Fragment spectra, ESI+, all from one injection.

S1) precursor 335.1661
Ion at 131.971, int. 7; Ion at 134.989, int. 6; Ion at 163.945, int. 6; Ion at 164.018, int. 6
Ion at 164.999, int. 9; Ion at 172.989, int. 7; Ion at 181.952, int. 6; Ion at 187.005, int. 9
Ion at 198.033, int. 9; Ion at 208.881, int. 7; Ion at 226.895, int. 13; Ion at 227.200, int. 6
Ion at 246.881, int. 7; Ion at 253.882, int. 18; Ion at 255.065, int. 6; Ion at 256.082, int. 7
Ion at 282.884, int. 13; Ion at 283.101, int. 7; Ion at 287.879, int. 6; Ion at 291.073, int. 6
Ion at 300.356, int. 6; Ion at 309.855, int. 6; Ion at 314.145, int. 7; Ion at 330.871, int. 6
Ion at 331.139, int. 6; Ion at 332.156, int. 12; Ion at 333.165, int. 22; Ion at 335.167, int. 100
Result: Unknown. Retention time: 645 s.

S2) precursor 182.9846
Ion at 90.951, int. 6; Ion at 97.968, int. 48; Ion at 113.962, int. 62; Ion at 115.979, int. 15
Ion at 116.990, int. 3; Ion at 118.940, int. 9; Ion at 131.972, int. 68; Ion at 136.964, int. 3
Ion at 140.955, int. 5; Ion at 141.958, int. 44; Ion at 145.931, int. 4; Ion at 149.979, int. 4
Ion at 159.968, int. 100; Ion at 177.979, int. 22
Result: Likely inorganic or metal-containing ion. (p = 0.80). Retention time: 645 s.

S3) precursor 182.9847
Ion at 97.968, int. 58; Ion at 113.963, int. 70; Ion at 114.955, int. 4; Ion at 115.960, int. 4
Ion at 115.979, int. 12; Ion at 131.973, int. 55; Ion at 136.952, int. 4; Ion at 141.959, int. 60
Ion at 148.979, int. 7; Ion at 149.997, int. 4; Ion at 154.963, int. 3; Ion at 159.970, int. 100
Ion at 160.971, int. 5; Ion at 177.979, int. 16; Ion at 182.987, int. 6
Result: Likely inorganic or metal-containing ion. (p = 0.80). Retention time: 647 s.

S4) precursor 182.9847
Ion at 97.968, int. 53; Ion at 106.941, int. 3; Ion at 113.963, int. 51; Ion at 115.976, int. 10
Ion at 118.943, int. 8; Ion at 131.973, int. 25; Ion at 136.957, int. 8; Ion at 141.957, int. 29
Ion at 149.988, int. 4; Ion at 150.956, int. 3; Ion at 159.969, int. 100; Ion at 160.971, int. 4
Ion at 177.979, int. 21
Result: Likely inorganic or metal-containing ion. (p = 0.80). Retention time: 647 s.

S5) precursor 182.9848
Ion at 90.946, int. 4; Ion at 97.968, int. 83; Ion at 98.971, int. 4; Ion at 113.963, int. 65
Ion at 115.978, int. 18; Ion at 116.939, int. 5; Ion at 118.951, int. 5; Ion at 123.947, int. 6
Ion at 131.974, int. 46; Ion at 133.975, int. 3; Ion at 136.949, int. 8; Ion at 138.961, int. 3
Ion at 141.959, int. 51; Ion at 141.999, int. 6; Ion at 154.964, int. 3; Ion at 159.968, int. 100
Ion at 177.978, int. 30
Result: Likely inorganic or metal-containing ion. (p = 0.80). Retention time: 648 s.

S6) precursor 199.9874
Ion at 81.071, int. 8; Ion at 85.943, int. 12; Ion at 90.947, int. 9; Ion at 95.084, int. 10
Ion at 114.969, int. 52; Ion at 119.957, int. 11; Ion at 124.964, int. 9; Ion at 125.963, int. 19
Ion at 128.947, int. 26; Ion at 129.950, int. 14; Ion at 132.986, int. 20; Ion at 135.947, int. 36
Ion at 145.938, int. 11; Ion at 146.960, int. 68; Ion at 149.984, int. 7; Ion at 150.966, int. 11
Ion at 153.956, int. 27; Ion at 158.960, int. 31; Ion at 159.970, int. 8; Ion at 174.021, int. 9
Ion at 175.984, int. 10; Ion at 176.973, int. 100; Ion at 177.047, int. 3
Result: Likely inorganic or metal-containing ion. (p = 0.80). Retention time: 648 s.

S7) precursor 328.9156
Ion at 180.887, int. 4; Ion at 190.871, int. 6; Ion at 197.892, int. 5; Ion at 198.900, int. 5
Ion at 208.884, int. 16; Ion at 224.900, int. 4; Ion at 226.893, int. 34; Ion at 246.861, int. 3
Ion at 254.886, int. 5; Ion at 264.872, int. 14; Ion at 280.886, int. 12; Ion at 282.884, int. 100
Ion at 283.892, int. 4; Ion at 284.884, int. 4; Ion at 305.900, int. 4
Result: Likely inorganic or metal-containing ion. (p = 0.80). Retention time: 649 s.

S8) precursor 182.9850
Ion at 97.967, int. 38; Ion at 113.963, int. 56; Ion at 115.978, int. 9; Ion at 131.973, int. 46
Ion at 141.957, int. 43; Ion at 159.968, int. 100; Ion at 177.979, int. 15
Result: Likely inorganic or metal-containing ion. (p = 0.80). Retention time: 649 s.

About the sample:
Organism or sample type: Homo sapiens
MS platform: maXis
Preparation in this study: Swab heads extracted with 90% ethanol, sonicated, dried and resuspended; RP-HPLC (Kinetex C18) with Bruker Impact HD qTOF, positive ESI, data-dependent MS/MS, 13 min gradient.
Study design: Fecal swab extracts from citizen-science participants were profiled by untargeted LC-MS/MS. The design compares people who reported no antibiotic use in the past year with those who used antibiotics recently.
Extract: 90% ethanol
Method: RP C18 LC-MS/MS positive, maXis qTOF
Material: feces (swab extract)
Dataset: AMG 500 antibiotics 09222016
